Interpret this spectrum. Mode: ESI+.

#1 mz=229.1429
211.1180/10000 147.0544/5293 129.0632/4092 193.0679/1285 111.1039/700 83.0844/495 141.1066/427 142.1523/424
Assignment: Ion formula C12H21O4+; adduct and structure open. This scan alone may not settle the call. Much of the strong signal is not assigned to this ion. Eluted at 454 s.

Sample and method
Species: Homo sapiens
Instrument: LTQ Orbitrap Velos (Thermo Scientific)
Study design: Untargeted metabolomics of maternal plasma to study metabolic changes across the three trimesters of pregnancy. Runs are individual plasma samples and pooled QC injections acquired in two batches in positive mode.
Material: maternal plasma
Title: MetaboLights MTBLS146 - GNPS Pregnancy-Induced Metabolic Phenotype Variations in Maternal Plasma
Tags: Homo sapiens
